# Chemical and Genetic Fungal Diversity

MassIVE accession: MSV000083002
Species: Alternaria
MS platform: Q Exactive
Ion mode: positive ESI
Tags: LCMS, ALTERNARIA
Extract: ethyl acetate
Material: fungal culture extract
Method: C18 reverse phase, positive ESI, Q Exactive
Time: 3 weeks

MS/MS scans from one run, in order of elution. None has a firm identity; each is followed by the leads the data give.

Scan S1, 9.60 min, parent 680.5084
'67.0544': 60 (C5H7+)
'81.0699': 20 (C6H9+)
'83.0855': 7 (C6H11+)
'93.0699': 7 (C7H9+)
'95.0855': 20 (C7H11+)
'109.1012': 100 (C8H13+)
'119.0856': 9 (C9H11+)
'137.0962': 6 (C9H13O+)
'155.1066': 11 (C9H15O2+)
'173.1173': 35 (C9H17O3+)
'383.2427': 69 (C21H35O6+)
'384.2458': 8
'491.3731': 82 (C30H51O5+)
'492.3765': 15
ID: Ion formula probably C39H70NO8+.

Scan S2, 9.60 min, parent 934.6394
'83.0491': 26 (C5H7O+)
'107.0491': 19 (C7H7O+ hydroxybenzyl)
'149.0596': 19 (C9H9O2+)
'163.1116': 47 (C11H15O+)
'219.1742': 49 (C15H23O+ (*Cc1cc(C(C)(C)C)c(O)c(C(C)(C)C)c1))
'415.1746': 100 (C23H27O7+)
'471.2371': 75 (C27H35O7+)
'527.2999': 76 (C31H43O7+)
'563.2265': 25
'581.2375': 21 (C32H37O10+)
'619.2886': 19
'637.2993': 22 (C36H45O10+)
'675.3508': 19
'731.4136': 18
ID: [M+NH4]+ of C56H84O10, probably CC(C)(C)c1cc(CCC(=O)OCC(CO)(COC(=O)CCc2cc(C(C)(C)C)c(O)c(C(C)(C)C)c2)COC(=O)CCc2cc(C(C)(C)C)c(O)c(C(C)(C)C)c2)cc(C(C)(C)C)c1O.
Possible structures for C56H84O10 [M+NH4]+ (probability): 0.75 CC(C)(C)c1cc(CCC(=O)OCC(CO)(COC(=O)CCc2cc(C(C)(C)C)c(O)c(C(C)(C)C)c2)COC(=O)CCc2cc(C(C)(C)C)c(O)c(C(C)(C)C)c2)cc(C(C)(C)C)c1O; 0.25 something else

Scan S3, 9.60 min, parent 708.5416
'67.0544': 65 (C5H7+)
'81.0699': 89 (C6H9+)
'95.0855': 74 (C7H11+)
'109.1012': 86 (C8H13+)
'121.1011': 33 (C9H13+)
'145.0970': 100
'276.2680': 35 (C19H34N+)
'393.2644': 51 (C23H37O5+)
'439.2029': 36
'491.3734': 64 (C30H51O5+)
'495.2662': 81
'501.3949': 44 (C32H53O4+)
'551.3291': 43
'663.4525': 35
ID: Ion formula probably C41H74NO8+.

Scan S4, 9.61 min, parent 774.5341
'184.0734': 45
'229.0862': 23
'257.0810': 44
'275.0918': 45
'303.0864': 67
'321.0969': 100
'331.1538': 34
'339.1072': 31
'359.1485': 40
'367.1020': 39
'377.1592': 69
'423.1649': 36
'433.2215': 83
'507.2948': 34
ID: No annotation.

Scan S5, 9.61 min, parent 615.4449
'67.0544': 8 (C5H7+)
'81.0700': 13 (C6H9+)
'93.0699': 6 (C7H9+)
'95.0856': 13 (C7H11+)
'109.1013': 9 (C8H13+)
'121.1013': 7 (C9H13+)
'133.1013': 13 (C10H13+)
'135.1170': 6 (C10H15+)
'163.0727': 14 (C6H7N6+)
'177.0884': 100 (C7H9N6+)
'207.0990': 78 (C8H11N6O+)
'239.1252': 12 (C9H15N6O2+)
'283.1514': 24 (C11H19N6O3+)
'339.2898': 7 (C21H39O3+)
ID: Ion formula probably C30H59N6O7+.

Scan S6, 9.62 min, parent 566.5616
'57.0701': 3
'72.0809': 2
'95.0854': 2
'109.1011': 2
'112.1125': 2
'127.1119': 5 (C8H15O+)
'170.1543': 3
'184.1697': 100 (C11H22NO+)
'185.1733': 6
'255.2436': 2
'366.3730': 8 (C24H48NO+)
'548.5531': 3
'549.5404': 2
'566.5618': 95 (C35H72N3O2+ precursor)
ID: Ion C35H72N3O2+, likely [M+H]+ of C35H71N3O2; structure open. Class: Fatty Acyls.
Possible structures for C35H71N3O2 [M+H]+ (probability): 0.14 CCCCCCCCCCCCCCCCCCCC(=O)NCCCCNCCCNC(=O)CCCCCCC (in silico); 0.86 something else

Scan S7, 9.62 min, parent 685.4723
'86.0964': 14 (C5H12N+)
'100.1121': 38 (C6H14N+)
'186.1489': 8 (C10H20NO2+)
'196.1333': 39 (C11H18NO2+)
'200.1646': 19 (C11H22NO2+)
'210.1489': 100 (C12H20NO2+)
'211.1523': 9
'214.1437': 24 (C11H20NO3+)
'228.1594': 48 (C12H22NO3+)
'314.1961': 8 (C16H28NO5+)
'328.2116': 11 (C17H30NO5+)
'541.3488': 7 (C28H49N2O8+)
'668.4478': 21 (C35H62N3O9+)
'685.4635': 6
ID: Ion C35H65N4O9+, likely [M+NH4]+ of C35H61N3O9; structure open. Class: Peptidomimetics.
Possible structures for C35H61N3O9 [M+NH4]+ (probability): 0.10 Enniatin A1, CCC(C)C1C(=O)OC(C(C)C)C(=O)N(C)C(C(C)CC)C(=O)OC(C(C)C)C(=O)N(C)C(C(C)C)C(=O)OC(C(C)C)C(=O)N1C; 0.03 CCC(C)C1C(=O)OC(C(C)C)C(=O)N(C)C(CC(C)C)C(=O)OC(C(C)C)C(=O)N(C)C(C(C)C)C(=O)OC(C(C)C)C(=O)N1C; 0.87 something else

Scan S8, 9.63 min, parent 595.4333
'67.0543': 3 (C5H7+)
'81.0700': 4 (C6H9+)
'95.0856': 10 (C7H11+)
'109.1013': 4 (C8H13+)
'113.0962': 5 (C7H13O+)
'123.1168': 2 (C9H15+)
'184.1696': 3
'194.1177': 2
'279.2318': 4 (C18H31O2+)
'315.1930': 23 (C18H28NaO3+)
'316.1954': 2
'317.2086': 21 (C18H30NaO3+)
'339.3250': 2 (C22H43O2+)
'595.4332': 100 (C36H60NaO5+ precursor)
ID: Ion formula probably C36H60NaO5+.

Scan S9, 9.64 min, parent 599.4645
'59.0495': 2 (C3H7O+)
'60.0447': 1
'67.0544': 3 (C5H7+)
'69.0700': 1
'81.0699': 3 (C6H9+)
'83.0856': 1
'93.0698': 1
'95.0855': 3 (C7H11+)
'109.1011': 2 (C8H13+)
'319.2242': 39 (C18H32NaO3+)
'320.2274': 3
'321.2399': 4 (C18H34NaO3+)
'581.4536': 2
'599.4641': 100 (C36H64NaO5+ precursor)
ID: Ion formula probably C36H64NaO5+.

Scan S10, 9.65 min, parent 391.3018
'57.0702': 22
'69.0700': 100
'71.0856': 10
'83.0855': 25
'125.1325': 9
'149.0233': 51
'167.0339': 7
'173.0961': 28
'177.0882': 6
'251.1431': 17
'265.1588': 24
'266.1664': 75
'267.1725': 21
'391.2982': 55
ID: Low-mass fragments fit 125.1325 C9H17+, 83.0855 C6H11+, 71.0856 C5H11+, 69.0700 C5H9+, 57.0702 C4H9+.

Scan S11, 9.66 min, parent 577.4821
'57.0702': 9 (C4H9+)
'67.0543': 30 (C5H7+)
'69.0700': 13 (C5H9+)
'81.0699': 46 (C6H9+)
'83.0855': 14 (C6H11+)
'95.0855': 100 (C7H11+)
'97.1012': 9 (C7H13+)
'109.1012': 37 (C8H13+)
'113.0961': 52 (C7H13O+)
'121.1011': 9 (C9H13+)
'123.1168': 20 (C9H15+)
'137.1325': 9 (C10H17+)
'279.2318': 37 (C18H31O2+)
'297.2421': 11 (C18H33O3+)
ID: Ion formula probably C36H65O5+. Class: Glycerolipids. This scan alone may not settle the call.

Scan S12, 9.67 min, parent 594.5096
'67.0544': 46 (C5H7+)
'81.0699': 72 (C6H9+)
'95.0855': 100 (C7H11+)
'109.1012': 42 (C8H13+)
'113.0960': 47 (C7H13O+)
'114.0550': 16
'123.1168': 29 (C9H15+)
'184.1694': 17 (C11H22NO+)
'194.1175': 19 (C11H16NO2+)
'279.2318': 63 (C18H31O2+)
'280.2351': 22
'297.2423': 20 (C18H33O3+)
'315.1929': 35
'317.2083': 15
ID: A weak lead: FA 36:4;O3, C36H64O5, [M+NH4]+.

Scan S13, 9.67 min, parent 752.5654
'60.0447': 18 (C2H6NO+)
'67.0544': 22 (C5H7+)
'81.0699': 100 (C6H9+)
'95.0855': 55 (C7H11+)
'105.0699': 19 (C8H9+)
'109.1012': 28 (C8H13+)
'131.0856': 19 (C10H11+)
'145.1012': 24 (C11H13+)
'159.1168': 19 (C12H15+)
'257.2264': 65 (C19H29+)
'274.2530': 36 (C19H32N+)
'275.2354': 26
'280.2635': 66 (C18H34NO+)
'554.4926': 36 (C37H64NO2+)
ID: Probably HexCer 37:4;O3, C43H77NO9, as [M+H]+.

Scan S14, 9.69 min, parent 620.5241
'67.0544': 42 (C5H7+)
'69.0700': 13 (C5H9+)
'81.0699': 66 (C6H9+)
'83.0855': 13 (C6H11+)
'95.0855': 68 (C7H11+)
'109.1012': 43 (C8H13+)
'121.1011': 15 (C9H13+)
'123.1169': 31 (C9H15+)
'135.1169': 14 (C10H15+)
'137.1326': 17 (C10H17+)
'261.2212': 13 (C18H29O+)
'277.2160': 39 (C18H29O2+)
'279.2318': 100 (C18H31O2+)
'280.2352': 14
ID: Ion C38H70NO5+, likely [M+NH4]+ of C38H66O5; structure open.

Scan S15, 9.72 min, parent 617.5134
'67.0544': 31 (C5H7+)
'69.0700': 22 (C5H9+)
'81.0699': 48 (C6H9+)
'83.0856': 21 (C6H11+)
'93.0699': 18 (C7H9+)
'95.0856': 49 (C7H11+)
'97.1012': 18 (C7H13+)
'107.0856': 17 (C8H11+)
'109.1012': 28 (C8H13+)
'121.1012': 22 (C9H13+)
'123.1169': 15 (C9H15+)
'135.1169': 18 (C10H15+)
'599.5032': 16 (C39H67O4+)
'617.5140': 100 (C39H69O5+ precursor)
ID: Ion formula probably C39H69O5+.

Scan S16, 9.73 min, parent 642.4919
'57.0702': 12 (C4H9+)
'67.0544': 31 (C5H7+)
'71.0856': 11 (C5H11+)
'81.0699': 10 (C6H9+)
'83.0855': 8 (C6H11+)
'95.0856': 84 (C7H11+)
'109.1013': 55 (C8H13+)
'159.1016': 17 (C8H15O3+)
'173.1173': 21 (C9H17O3+)
'369.2270': 100 (C20H33O6+)
'370.2305': 9
'453.3575': 49 (C27H49O5+)
'467.3732': 54 (C28H51O5+)
'468.3765': 9
ID: Ion C36H68NO8+, likely [M+NH4]+ of C36H64O8; structure open.

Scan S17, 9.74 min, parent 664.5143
'55.0182': 25 (C3H3O+)
'67.0544': 42 (C5H7+)
'69.0700': 26 (C5H9+)
'81.0700': 51 (C6H9+)
'95.0856': 45 (C7H11+)
'109.1012': 32 (C8H13+)
'125.0962': 72 (C8H13O+)
'133.1013': 30 (C10H13+)
'253.1433': 25 (C14H21O4+)
'275.2008': 51 (C18H27O2+)
'293.2119': 40 (C18H29O3+)
'337.2737': 100 (C21H37O3+)
'367.2476': 35 (C21H35O5+)
'629.4770': 44 (C39H65O6+)
ID: Ion formula probably C39H70NO7+.

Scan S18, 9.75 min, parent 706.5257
'67.0544': 61 (C5H7+)
'81.0700': 37 (C6H9+)
'93.0699': 28 (C7H9+)
'95.0856': 52 (C7H11+)
'107.0856': 24 (C8H11+)
'109.1013': 64 (C8H13+)
'135.1169': 43 (C10H15+)
'232.1308': 20
'350.1935': 42
'351.1971': 47 (C23H27O3+)
'352.1998': 21
'409.2583': 100 (C23H37O6+)
'491.3732': 46 (C30H51O5+)
'517.3890': 51 (C32H53O5+)
ID: Ion formula probably C41H72NO8+.

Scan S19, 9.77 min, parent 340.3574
'57.0702': 4 (C4H9+)
'69.0700': 2 (C5H9+)
'71.0856': 2 (C5H11+)
'74.0600': 2 (C3H8NO+)
'83.0856': 2 (C6H11+)
'88.0757': 7 (C4H10NO+)
'97.1012': 2 (C7H13+)
'102.0914': 4 (C5H12NO+)
'116.1070': 1 (C6H14NO+)
'145.1011': 2
'171.1167': 2
'196.1333': 2
'309.1846': 1
'340.3572': 100 (C22H46NO+ precursor)
ID: [M+H]+ of C22H45NO; a weak lead is Docosanamide, CCCCCCCCCCCCCCCCCCCCCC(N)=O or something close to it.
Possible structures for C22H45NO [M+H]+ (probability): 0.39 Docosanamide, CCCCCCCCCCCCCCCCCCCCCC(N)=O; 0.61 something else

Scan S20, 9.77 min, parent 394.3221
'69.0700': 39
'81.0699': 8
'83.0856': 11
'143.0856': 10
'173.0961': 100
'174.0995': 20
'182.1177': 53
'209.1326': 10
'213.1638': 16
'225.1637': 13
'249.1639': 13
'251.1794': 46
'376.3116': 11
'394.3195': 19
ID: Neutral losses: H2O to 376.3116. Low-mass fragments fit 143.0856 C11H11+, 83.0856 C6H11+, 81.0699 C6H9+, 69.0700 C5H9+.

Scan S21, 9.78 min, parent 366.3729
'57.0702': 34 (C4H9+)
'69.0700': 43 (C5H9+)
'71.0856': 26 (C5H11+)
'81.0699': 28 (C6H9+)
'83.0855': 51 (C6H11+)
'95.0855': 30 (C7H11+)
'97.1012': 51 (C7H13+)
'109.1013': 21 (C8H13+)
'111.1169': 24 (C8H15+)
'121.1012': 18 (C9H13+)
'135.1169': 23 (C10H15+)
'331.3358': 21 (C24H43+)
'349.3463': 37 (C24H45O+)
'366.3729': 100 (C24H48NO+ precursor)
ID: Ion C24H48NO+, likely [M+H]+ of C24H47NO; structure open. Class: Fatty Acyls.

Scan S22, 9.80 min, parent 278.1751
'67.0543': 5 (C5H7+)
'81.0699': 7 (C6H9+)
'93.0699': 4 (C7H9+)
'95.0855': 6 (C7H11+)
'97.1012': 3 (C7H13+)
'107.0856': 3 (C8H11+)
'109.1012': 3 (C8H13+)
'121.1012': 2 (C9H13+)
'135.1169': 3 (C10H15+)
'140.0342': 16 (C6H6NO3+)
'154.0499': 6 (C7H8NO3+)
'182.0812': 4 (C9H12NO3+)
'208.0968': 4 (C11H14NO3+)
'278.1750': 100 (C16H24NO3+ precursor)
ID: Ion C16H24NO3+, likely [M+H]+ of C16H23NO3; structure open.
Possible structures for C16H23NO3 [M+H]+ (probability): 0.33 Cordypyridone B, C=CC1(C)CC(C)CC(C)C1c1c(O)ccn(O)c1=O; 0.16 CC1CC(C)C2c3c(ccn(O)c3=O)OC(C)C2(C)C1; 0.12 C=CCC1CC(C)CC(C)C1c1c(O)ccn(O)c1=O; 0.10 Hypocrellutin A, CC1CC(C)C2c3c(ccn(O)c3=O)OC(C)(C1)C2C; 0.29 something else

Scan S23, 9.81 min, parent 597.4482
'67.0545': 3
'81.0699': 5 (C6H9+)
'93.0700': 3
'95.0855': 5 (C7H11+)
'107.0854': 3
'109.1011': 2
'170.1538': 2
'184.1697': 2
'264.1227': 4
'282.1335': 4
'317.2089': 9 (C18H30NaO3+)
'319.2242': 100 (C18H32NaO3+)
'320.2278': 10
'597.4468': 53 (C36H62NaO5+ precursor)
ID: Ion formula probably C36H62NaO5+. This scan alone may not settle the call.

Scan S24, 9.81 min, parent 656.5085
'57.0702': 10 (C4H9+)
'67.0544': 48 (C5H7+)
'71.0856': 9 (C5H11+)
'81.0699': 11 (C6H9+)
'83.0855': 9 (C6H11+)
'95.0855': 14 (C7H11+)
'109.1012': 100 (C8H13+)
'155.1066': 13 (C9H15O2+)
'173.1172': 37 (C9H17O3+)
'196.1333': 9 (C11H18NO2+)
'383.2426': 83 (C21H35O6+)
'384.2456': 9
'467.3730': 84 (C28H51O5+)
'468.3764': 12
ID: Ion formula probably C37H70NO8+.

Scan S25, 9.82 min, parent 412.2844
'143.0856': 10 (C11H11+)
'170.1175': 17 (C9H16NO2+)
'182.1176': 73 (C10H16NO2+)
'196.0967': 11 (C10H14NO3+)
'196.1333': 8 (C11H18NO2+)
'213.1637': 14 (C16H21+)
'214.1073': 100
'217.1948': 8 (C16H25+)
'224.1644': 7 (C13H22NO2+)
'225.1637': 10 (C17H21+)
'231.1742': 9 (C16H23O+)
'384.2896': 9 (C25H38NO2+)
'394.2737': 25 (C26H36NO2+)
'412.2843': 53 (C26H38NO3+ precursor)
ID: Ion formula C26H38NO3+; adduct and structure open. Class: Prenol lipids.

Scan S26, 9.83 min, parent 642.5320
'57.0702': 36 (C4H9+)
'67.0544': 48 (C5H7+)
'71.0856': 41 (C5H11+)
'81.0699': 49 (C6H9+)
'83.0855': 29 (C6H11+)
'85.1013': 24 (C6H13+)
'95.0855': 65 (C7H11+)
'109.1012': 59 (C8H13+)
'229.1437': 22 (C12H21O4+)
'313.2737': 100 (C19H37O3+)
'351.2526': 23 (C21H35O4+)
'369.2258': 29
'467.3730': 75 (C28H51O5+)
'507.4044': 97
ID: Ion formula probably C37H72NO7+.

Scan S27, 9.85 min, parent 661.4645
'57.0702': 2 (C4H9+)
'67.0544': 6 (C5H7+)
'71.0856': 2 (C5H11+)
'81.0699': 2 (C6H9+)
'95.0855': 2 (C7H11+)
'109.1012': 12 (C8H13+)
'173.1173': 4 (C9H17O3+)
'195.0992': 8 (C9H16NaO3+)
'405.2244': 16 (C21H34NaO6+)
'406.2276': 2
'467.3729': 5 (C28H51O5+)
'489.3548': 23 (C28H50NaO5+)
'490.3584': 3
'661.4642': 100 (C37H66NaO8+ precursor)
ID: Ion formula probably C37H66NaO8+.

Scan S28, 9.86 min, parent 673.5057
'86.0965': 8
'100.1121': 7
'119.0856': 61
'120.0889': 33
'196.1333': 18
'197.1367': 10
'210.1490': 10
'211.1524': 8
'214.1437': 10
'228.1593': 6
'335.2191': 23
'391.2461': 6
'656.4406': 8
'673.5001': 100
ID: Low-mass fragments fit 119.0856 C9H11+, 100.1121 C6H14N+, 86.0965 C5H12N+.

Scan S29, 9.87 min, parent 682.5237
'67.0543': 20 (C5H7+)
'95.0855': 6 (C7H11+)
'100.1120': 49
'109.1012': 36 (C8H13+)
'173.1171': 13 (C9H17O3+)
'200.1645': 22 (C11H22NO2+)
'210.1487': 100 (C12H20NO2+)
'211.1521': 8
'228.1593': 47 (C12H22NO3+)
'328.2115': 14 (C17H30NO5+)
'383.2424': 26 (C21H35O6+)
'493.3885': 34 (C30H53O5+)
'494.3920': 6
'555.3632': 6
ID: Ion formula probably C39H72NO8+. This scan alone may not settle the call.
